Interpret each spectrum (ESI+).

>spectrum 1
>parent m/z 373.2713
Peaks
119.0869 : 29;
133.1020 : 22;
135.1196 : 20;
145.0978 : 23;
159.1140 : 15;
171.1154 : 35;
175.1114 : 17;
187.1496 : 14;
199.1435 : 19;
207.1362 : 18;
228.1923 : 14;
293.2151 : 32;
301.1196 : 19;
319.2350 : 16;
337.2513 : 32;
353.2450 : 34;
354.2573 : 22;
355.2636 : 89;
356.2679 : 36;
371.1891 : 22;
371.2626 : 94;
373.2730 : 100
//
Composition C22H38NaO3+; not identified further. This scan alone may not settle the call. RT 4.5 min.

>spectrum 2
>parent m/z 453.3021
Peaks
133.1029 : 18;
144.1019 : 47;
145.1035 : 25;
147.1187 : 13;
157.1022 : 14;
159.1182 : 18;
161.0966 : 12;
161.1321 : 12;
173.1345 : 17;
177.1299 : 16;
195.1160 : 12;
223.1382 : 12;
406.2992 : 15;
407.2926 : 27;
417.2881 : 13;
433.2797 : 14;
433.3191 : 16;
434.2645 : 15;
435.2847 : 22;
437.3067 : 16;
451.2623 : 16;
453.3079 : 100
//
Low-mass fragments fit 161.1321 C12H17+, 144.1019 C7H14NO2+. RT 4.5 min.

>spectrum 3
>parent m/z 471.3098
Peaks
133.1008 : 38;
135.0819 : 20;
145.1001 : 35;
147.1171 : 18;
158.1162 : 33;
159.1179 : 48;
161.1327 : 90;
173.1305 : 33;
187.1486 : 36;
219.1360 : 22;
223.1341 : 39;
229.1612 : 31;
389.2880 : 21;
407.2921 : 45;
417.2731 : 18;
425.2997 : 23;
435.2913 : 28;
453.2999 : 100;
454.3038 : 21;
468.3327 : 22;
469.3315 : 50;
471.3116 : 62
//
Composition C29H43O5+; not identified further. RT 4.5 min.

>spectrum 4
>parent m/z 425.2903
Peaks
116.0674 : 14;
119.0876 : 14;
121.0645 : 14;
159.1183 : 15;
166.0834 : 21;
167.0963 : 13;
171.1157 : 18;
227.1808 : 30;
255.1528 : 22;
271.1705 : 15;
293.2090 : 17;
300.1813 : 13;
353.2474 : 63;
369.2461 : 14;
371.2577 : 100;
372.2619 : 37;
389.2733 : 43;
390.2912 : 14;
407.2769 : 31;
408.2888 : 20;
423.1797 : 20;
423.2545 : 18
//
Likely formula C24H40O6 ([M+H]+, ion C24H41O6+). RT 4.5 min.

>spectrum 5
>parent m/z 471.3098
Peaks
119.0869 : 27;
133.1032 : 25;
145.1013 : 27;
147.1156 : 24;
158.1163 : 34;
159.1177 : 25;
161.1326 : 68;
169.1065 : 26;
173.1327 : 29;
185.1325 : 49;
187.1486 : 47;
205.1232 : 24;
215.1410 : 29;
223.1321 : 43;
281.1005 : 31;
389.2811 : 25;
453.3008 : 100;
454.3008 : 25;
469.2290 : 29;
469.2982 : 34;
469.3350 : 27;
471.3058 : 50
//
Composition C29H43O5+; not identified further. RT 4.5 min.

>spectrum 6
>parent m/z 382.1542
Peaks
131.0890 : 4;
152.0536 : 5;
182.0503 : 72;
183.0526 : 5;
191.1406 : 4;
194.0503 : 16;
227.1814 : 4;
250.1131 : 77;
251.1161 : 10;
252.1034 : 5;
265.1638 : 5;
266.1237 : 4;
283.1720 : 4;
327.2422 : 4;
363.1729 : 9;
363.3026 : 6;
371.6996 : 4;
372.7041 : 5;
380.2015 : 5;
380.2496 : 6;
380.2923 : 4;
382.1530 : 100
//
Likely CSc1nc(NCC=C(C)C)c2ncn(C3OC(CO)C(O)C3O)c2n1 (C16H23N5O4S, [M+H]+). RT 4.5 min.
Chance of each structure for C16H23N5O4S [M+H]+: CSc1nc(NCC=C(C)C)c2ncn(C3OC(CO)C(O)C3O)c2n1, p=0.71; not listed, p=0.29
Fragment ions: m/z 382.1530 precursor; m/z 266.1237 C11H16N5O3+; m/z 194.0503 C7H8N5S+; m/z 182.0503 C6H8N5S+; m/z 152.0536 C8H10NS+; m/z 131.0890 C7H15S+

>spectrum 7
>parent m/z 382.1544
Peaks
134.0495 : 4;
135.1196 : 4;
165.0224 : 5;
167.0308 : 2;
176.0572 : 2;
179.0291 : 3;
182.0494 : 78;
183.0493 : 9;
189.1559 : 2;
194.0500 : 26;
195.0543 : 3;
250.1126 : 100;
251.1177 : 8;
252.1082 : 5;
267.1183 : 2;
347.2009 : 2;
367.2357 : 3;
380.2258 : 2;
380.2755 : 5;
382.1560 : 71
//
Likely CSc1nc(NCC=C(C)C)c2ncn(C3OC(CO)C(O)C3O)c2n1 (C16H23N5O4S, [M+H]+). RT 4.5 min.
Chance of each structure for C16H23N5O4S [M+H]+: CSc1nc(NCC=C(C)C)c2ncn(C3OC(CO)C(O)C3O)c2n1, p=0.75; not listed, p=0.25
Fragment ions: m/z 382.1560 precursor; m/z 252.1082 C10H14N5O3+; m/z 250.1126 C11H16N5S+; m/z 194.0500 C7H8N5S+; m/z 182.0494 C6H8N5S+

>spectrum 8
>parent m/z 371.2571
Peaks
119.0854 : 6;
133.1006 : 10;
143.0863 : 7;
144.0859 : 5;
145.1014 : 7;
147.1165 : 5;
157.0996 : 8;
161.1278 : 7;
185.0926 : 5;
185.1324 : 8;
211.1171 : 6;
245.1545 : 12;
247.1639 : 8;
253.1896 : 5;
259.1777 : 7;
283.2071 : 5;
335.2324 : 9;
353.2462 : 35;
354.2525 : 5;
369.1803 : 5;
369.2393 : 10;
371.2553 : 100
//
Losses from the precursor: H2O to 353.2462. Low-mass fragments fit 147.1165 C11H15+, 145.1014 C11H13+, 133.1006 C10H13+, 119.0854 C9H11+. RT 4.5 min.

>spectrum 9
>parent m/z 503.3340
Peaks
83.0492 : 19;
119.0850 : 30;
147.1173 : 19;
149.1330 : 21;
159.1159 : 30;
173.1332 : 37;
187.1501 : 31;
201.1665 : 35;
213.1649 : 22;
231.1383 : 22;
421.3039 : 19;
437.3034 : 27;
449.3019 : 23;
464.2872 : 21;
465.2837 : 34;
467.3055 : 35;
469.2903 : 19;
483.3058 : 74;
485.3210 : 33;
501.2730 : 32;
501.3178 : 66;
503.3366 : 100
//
Ion formula probably C28H48NaO6+. RT 4.6 min.

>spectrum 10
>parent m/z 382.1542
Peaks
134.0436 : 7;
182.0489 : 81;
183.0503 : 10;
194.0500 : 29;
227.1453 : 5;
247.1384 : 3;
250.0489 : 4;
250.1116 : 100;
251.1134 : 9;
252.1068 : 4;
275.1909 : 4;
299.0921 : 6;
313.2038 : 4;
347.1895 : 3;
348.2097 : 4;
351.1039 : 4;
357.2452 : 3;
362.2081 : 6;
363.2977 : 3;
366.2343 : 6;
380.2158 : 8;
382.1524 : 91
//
Likely CSc1nc(NCC=C(C)C)c2ncn(C3OC(CO)C(O)C3O)c2n1 (C16H23N5O4S, [M+H]+). RT 4.6 min.
Chance of each structure for C16H23N5O4S [M+H]+: CSc1nc(NCC=C(C)C)c2ncn(C3OC(CO)C(O)C3O)c2n1, p=0.74; not listed, p=0.26
Fragment ions: m/z 382.1524 precursor; m/z 250.1116 C11H16N5S+; m/z 194.0500 C7H8N5S+

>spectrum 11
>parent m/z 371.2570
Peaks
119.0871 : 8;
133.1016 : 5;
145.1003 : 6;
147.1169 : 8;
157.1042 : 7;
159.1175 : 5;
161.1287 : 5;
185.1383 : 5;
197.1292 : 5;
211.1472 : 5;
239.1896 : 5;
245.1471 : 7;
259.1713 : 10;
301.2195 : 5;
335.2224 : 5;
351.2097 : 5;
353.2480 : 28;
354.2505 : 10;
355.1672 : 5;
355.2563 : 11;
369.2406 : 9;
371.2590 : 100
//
Composition C24H35O3+; not identified further. RT 4.6 min.

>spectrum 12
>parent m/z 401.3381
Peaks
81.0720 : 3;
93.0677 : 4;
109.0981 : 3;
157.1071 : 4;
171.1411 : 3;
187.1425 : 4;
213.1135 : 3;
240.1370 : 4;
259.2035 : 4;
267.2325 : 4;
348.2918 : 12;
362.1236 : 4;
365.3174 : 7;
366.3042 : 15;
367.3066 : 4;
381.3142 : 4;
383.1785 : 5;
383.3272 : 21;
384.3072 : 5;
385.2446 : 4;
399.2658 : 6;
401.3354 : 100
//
Composition C22H45N2O4+; not identified further. This scan alone may not settle the call. RT 4.6 min.

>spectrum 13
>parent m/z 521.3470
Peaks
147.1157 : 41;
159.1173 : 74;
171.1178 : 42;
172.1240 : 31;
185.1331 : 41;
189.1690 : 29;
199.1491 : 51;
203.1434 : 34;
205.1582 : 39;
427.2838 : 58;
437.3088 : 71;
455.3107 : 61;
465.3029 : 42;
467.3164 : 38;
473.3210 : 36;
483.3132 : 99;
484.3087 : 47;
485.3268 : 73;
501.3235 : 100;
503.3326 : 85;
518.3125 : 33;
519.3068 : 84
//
Likely formula C30H48O7 ([M+H]+, ion C30H49O7+). RT 4.6 min.

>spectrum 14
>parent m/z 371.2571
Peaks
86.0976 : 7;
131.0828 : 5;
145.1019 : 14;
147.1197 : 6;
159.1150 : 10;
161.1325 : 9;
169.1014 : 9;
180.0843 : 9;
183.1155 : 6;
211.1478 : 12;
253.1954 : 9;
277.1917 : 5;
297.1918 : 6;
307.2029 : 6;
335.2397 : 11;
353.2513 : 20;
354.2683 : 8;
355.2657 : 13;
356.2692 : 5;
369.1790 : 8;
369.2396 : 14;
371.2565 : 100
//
Low-mass fragments fit 169.1014 C13H13+, 161.1325 C12H17+. RT 4.6 min.

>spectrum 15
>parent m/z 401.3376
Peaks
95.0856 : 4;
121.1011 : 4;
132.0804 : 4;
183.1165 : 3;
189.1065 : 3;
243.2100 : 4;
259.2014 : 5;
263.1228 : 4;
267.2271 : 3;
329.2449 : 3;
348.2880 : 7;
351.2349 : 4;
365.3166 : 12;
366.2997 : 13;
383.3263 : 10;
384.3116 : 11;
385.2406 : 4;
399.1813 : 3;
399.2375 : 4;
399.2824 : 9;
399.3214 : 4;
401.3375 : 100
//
Composition C22H45N2O4+; not identified further. RT 4.6 min.

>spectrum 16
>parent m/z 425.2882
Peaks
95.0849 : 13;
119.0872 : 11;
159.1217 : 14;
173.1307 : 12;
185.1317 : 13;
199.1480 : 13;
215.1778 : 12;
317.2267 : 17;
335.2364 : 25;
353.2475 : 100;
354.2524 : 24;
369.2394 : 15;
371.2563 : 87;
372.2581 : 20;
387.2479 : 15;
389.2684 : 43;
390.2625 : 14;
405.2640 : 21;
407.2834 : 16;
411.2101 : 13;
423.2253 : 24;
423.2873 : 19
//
Likely formula C24H40O6 ([M+H]+, ion C24H41O6+). RT 4.6 min.

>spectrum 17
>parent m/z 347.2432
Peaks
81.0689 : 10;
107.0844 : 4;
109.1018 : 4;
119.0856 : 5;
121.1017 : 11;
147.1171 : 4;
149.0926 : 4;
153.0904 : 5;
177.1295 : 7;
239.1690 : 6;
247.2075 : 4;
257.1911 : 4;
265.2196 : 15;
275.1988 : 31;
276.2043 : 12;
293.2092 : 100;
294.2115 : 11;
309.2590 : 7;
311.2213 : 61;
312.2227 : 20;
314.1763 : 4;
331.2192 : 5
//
Ion formula probably C18H35O6+. This scan alone may not settle the call. RT 4.6 min.

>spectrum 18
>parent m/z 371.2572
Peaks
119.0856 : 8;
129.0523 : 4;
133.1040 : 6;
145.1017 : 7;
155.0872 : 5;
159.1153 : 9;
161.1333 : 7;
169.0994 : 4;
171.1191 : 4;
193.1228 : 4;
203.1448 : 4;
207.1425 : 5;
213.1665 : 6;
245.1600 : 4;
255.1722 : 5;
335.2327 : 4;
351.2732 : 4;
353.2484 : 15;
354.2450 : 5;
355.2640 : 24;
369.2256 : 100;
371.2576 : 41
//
Ion formula probably C24H35O3+. RT 4.6 min.

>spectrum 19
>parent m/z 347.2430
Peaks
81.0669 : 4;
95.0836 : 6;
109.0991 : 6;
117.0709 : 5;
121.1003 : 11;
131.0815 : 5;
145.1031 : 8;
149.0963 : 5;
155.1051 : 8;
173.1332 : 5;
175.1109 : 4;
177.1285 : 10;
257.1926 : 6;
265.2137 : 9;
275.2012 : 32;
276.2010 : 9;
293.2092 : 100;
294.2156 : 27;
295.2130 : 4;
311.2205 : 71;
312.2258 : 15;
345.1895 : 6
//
Ion formula probably C18H35O6+. This scan alone may not settle the call. RT 4.6 min.

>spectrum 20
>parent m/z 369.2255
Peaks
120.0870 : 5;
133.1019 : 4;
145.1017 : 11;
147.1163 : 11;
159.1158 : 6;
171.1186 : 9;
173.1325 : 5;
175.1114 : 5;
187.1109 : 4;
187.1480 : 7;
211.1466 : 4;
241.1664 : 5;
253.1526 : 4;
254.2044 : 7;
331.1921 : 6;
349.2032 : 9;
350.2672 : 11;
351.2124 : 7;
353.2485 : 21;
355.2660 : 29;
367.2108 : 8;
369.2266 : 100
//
Composition C18H34NaO6+; not identified further. This ion alone may not settle the call. RT 4.6 min.

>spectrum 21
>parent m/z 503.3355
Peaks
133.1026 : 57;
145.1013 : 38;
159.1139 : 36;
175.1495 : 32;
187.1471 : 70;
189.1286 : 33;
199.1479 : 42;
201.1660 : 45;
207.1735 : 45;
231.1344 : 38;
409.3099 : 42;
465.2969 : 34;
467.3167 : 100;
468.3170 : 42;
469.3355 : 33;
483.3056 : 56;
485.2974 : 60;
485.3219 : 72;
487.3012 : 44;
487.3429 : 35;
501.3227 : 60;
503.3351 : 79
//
Ion formula probably C30H47O6+. RT 4.6 min.

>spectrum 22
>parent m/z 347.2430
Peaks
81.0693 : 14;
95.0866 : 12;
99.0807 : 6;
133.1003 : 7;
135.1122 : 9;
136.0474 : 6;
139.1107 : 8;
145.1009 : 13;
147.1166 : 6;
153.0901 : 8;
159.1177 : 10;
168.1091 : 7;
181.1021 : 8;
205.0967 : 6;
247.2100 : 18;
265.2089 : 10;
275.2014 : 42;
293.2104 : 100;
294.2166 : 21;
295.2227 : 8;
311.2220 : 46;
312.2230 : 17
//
Likely formula C18H34O6 ([M+H]+, ion C18H35O6+). RT 4.7 min.
Chance of each structure for C18H34O6 [M+H]+: Phloionic acid, O=C(O)CCCCCCCC(O)C(O)CCCCCCCC(=O)O, p=0.38; 13-(2,3-dihydroxycyclopentyl)-6,7-dihydroxytridecanoic acid, O=C(O)CCCCC(O)C(O)CCCCCCC1CCC(O)C1O, p=0.04; 3,16-dihydroxyoctadecanedioic acid, O=C(O)CC(O)CCCCCCCCCCCCC(O)CC(=O)O, p=0.03; not listed, p=0.55
Fragment ions: m/z 311.2220 C18H31O4+ (loss of 2 H2O); m/z 293.2104 C18H29O3+ (loss of 3 H2O); m/z 275.2014 C18H27O2+ (loss of H8O4); m/z 181.1021 C14H13+; m/z 159.1177 C12H15+; m/z 153.0901 C9H13O2+; m/z 147.1166 C11H15+; m/z 145.1009 C11H13+; m/z 133.1003 C10H13+; m/z 99.0807 C6H11O+; m/z 81.0693 C6H9+

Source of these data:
Organism: Mus musculus
Mass spectrometer: maXis
Sample: extract: ethanol-water (9:1); antibiotics: none; health: no IgA; method: reverse phase C18, ESI positive, maXis Impact HD; time: 4 months; strain: FVB; treatment: normal chow diet; material: feces
Project: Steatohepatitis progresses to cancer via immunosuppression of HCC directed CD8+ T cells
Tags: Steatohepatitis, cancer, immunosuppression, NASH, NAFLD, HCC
